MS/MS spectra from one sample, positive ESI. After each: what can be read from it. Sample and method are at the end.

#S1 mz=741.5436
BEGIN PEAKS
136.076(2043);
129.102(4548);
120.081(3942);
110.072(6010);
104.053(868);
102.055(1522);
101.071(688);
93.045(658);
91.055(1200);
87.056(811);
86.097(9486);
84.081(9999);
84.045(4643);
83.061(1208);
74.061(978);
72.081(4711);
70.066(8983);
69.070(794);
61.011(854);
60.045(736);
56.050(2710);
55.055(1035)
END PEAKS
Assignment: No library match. No confident formula. Small ions: 120.081 C8H10N+, 110.072 C5H8N3+, 102.055 C4H8NO2+, 101.071 C4H9N2O+, 93.045 C5H5N2+, 91.055 C7H7+, 87.056 C3H7N2O+, 86.097 C5H12N+, 84.081 C5H10N+, 84.045 C4H6NO+, 83.061 C4H7N2+, 74.061 C3H8NO+, 72.081 C4H10N+, 70.066 C4H8N+, 69.070 C5H9+, 60.045 C2H6NO+, 56.050 C3H6N+, 55.055 C4H7+. Possible markers: 120.081 (phenylalanine immonium), 110.072 (histidine immonium), 84.081 (lysine or pipecolate immonium). Eluted at 353 s.

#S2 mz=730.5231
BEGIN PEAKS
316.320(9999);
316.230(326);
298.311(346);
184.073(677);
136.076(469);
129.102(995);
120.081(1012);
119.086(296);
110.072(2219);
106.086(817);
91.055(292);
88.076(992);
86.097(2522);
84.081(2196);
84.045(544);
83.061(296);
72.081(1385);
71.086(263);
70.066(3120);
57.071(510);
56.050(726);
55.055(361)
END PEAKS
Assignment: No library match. No confident formula. Small ions: 120.081 C8H10N+, 110.072 C5H8N3+, 106.086 C4H12NO2+, 88.076 C4H10NO+, 86.097 C5H12N+, 84.081 C5H10N+, 84.045 C4H6NO+, 72.081 C4H10N+, 70.066 C4H8N+, 57.071 C4H9+, 56.050 C3H6N+. Possible markers: 110.072 (histidine immonium), 84.081 (lysine or pipecolate immonium), 70.066 (proline immonium). Eluted at 169 s.

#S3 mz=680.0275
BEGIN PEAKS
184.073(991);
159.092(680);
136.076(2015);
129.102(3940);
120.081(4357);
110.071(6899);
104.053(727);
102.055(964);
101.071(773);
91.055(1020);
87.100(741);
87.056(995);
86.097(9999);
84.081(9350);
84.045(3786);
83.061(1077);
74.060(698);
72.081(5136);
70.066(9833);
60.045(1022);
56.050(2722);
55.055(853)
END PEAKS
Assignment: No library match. No confident formula. Small ions: 159.092 C10H11N2+, 120.081 C8H10N+, 110.071 C5H8N3+, 102.055 C4H8NO2+, 101.071 C4H9N2O+, 91.055 C7H7+, 87.056 C3H7N2O+, 86.097 C5H12N+, 84.081 C5H10N+, 84.045 C4H6NO+, 83.061 C4H7N2+, 74.060 C3H8NO+, 72.081 C4H10N+, 70.066 C4H8N+, 60.045 C2H6NO+, 56.050 C3H6N+, 55.055 C4H7+. Possible markers: 120.081 (phenylalanine immonium), 110.071 (histidine immonium), 84.081 (lysine or pipecolate immonium). Eluted at 351 s.

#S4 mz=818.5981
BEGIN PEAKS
759.497(451);
635.501(597) <C35H72O7P+>;
185.077(304);
184.073(9999) <C5H15NO4P+>;
146.982(593);
125.000(1976) <C2H6O4P+>;
104.107(288);
98.984(296);
91.055(204);
86.097(3845) <C5H12N+>;
71.074(467);
67.055(272);
60.082(447) <C3H10N+>;
57.071(241)
END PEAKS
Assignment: C48H85NO7P+; most likely C48H84NO7P as [M+H]+. No structure assigned. Class: Glycerophospholipids. Eluted at 255 s.

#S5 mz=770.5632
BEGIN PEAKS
770.570(2119) <C41H82NNaO8P+ (precursor)>;
711.495(1802) <C38H73NaO8P+>;
629.548(713) <C39H74NaO4+>;
587.500(1730) <C36H68NaO4+>;
565.516(453) <C34H70NaO4+>;
184.073(9999);
146.982(5312) <C2H5NaO4P+>;
125.000(2156);
109.101(524) <C8H13+>;
98.984(375);
95.086(1365) <C7H11+>;
86.097(7421) <C5H12N+>;
85.102(876) <C6H13+>;
83.086(682) <C6H11+>;
81.070(1102) <C6H9+>;
71.086(1433) <C5H11+>;
71.074(1030);
69.071(717) <C5H9+>;
67.055(936) <C5H7+>;
60.081(631) <C3H10N+>;
57.071(1988) <C4H9+>;
55.055(606) <C4H7+>
END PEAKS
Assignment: Best ion formula, uncertain: C41H82NNaO8P+. Class: Glycerophospholipids. Another ion of the same compound would help confirm this. Eluted at 193 s.

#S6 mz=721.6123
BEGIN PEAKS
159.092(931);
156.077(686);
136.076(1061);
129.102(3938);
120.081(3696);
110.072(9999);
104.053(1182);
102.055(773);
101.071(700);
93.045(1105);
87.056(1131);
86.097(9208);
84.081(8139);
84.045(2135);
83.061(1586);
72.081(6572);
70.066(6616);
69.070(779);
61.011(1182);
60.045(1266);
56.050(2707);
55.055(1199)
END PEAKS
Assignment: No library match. No confident formula. Small ions: 159.092 C10H11N2+, 156.077 C6H10N3O2+, 120.081 C8H10N+, 110.072 C5H8N3+, 102.055 C4H8NO2+, 101.071 C4H9N2O+, 93.045 C5H5N2+, 87.056 C3H7N2O+, 86.097 C5H12N+, 84.081 C5H10N+, 84.045 C4H6NO+, 83.061 C4H7N2+, 72.081 C4H10N+, 70.066 C4H8N+, 69.070 C5H9+, 60.045 C2H6NO+, 56.050 C3H6N+, 55.055 C4H7+. Possible markers: 120.081 (phenylalanine immonium), 110.072 (histidine immonium), 84.081 (lysine or pipecolate immonium). Eluted at 351 s.

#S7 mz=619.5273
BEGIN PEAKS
619.528(9999) <C39H71O5+ (precursor)>;
601.518(5546) <C39H69O4+>;
545.494(1423) <C36H65O3+>;
527.481(2900) <C36H63O2+>;
339.289(2441) <C21H39O3+>;
337.274(2124) <C21H37O3+>;
123.117(2198) <C9H15+>;
121.101(2237) <C9H13+>;
119.086(1565) <C9H11+>;
109.101(4299) <C8H13+>;
107.086(1808) <C8H11+>;
97.101(2320) <C7H13+>;
95.086(7973) <C7H11+>;
93.070(3437) <C7H9+>;
91.055(1479) <C7H7+>;
83.086(4387) <C6H11+>;
81.070(7885) <C6H9+>;
79.055(3125) <C6H7+>;
69.070(5844) <C5H9+>;
67.055(6669) <C5H7+>;
57.071(2851) <C4H9+>;
55.055(4262) <C4H7+>
END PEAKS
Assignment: C39H71O5+; most likely C39H70O5 as [M+H]+. No structure assigned. Eluted at 269 s.

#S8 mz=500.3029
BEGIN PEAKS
464.283(2702) <C26H42NO4S+>;
446.272(9999) <C26H40NO3S+>;
410.250(1267);
359.257(3779) <C23H35O3+>;
337.252(3825) <C24H33O+>;
319.242(1748) <C24H31+>;
209.132(1892) <C16H17+>;
159.117(1273) <C12H15+>;
145.101(1116) <C11H13+>;
131.086(1882) <C10H11+>;
119.086(1589) <C9H11+>;
117.070(1164) <C9H9+>;
110.027(5634) <C2H8NO2S+>;
107.086(1501) <C8H11+>;
105.070(2003) <C8H9+>;
95.086(1666) <C7H11+>;
93.070(2278) <C7H9+>;
92.017(1588) <C2H6NOS+>;
91.054(1970) <C7H7+>;
81.070(1804) <C6H9+>;
79.055(1451) <C6H7+>;
67.055(2037) <C5H7+>
END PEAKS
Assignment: [M+H]+ of C26H45NO6S; a weak lead is CC(CCC(=O)NCCS(=O)O)C1CCC2C3C(O)CC4CC(O)CCC4(C)C3CC(O)C12C or something close to it. Eluted at 162 s.
Candidates for C26H45NO6S [M+H]+, with the chance of each: CC(CCC(=O)NCCS(=O)O)C1CCC2C3C(O)CC4CC(O)CCC4(C)C3CC(O)C12C (21%); CC(CCC(=O)O)C1CCC2C3C(O)CC4CC(O)CC(S(=O)CCN)C4(C)C3CC(O)C12C (5%); Taurodeoxycholic acid, CC(CCC(=O)NCCS(=O)(=O)O)C1CCC2C3CCC4CC(O)CCC4(C)C3CC(O)C12C (3%); CC(CCC(=O)C(CN)S(=O)O)C1CCC2C3C(O)CC4CC(O)CCC4(C)C3CC(O)C12C (3%); not listed (68%)

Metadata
Species: Golden Syrian hamster
MS platform: Q Exactive Plus
Sample: method: C8 column, positive mode, Q Exactive Plus; health: uninfected; treatment: no antibiotics; material: gut
Data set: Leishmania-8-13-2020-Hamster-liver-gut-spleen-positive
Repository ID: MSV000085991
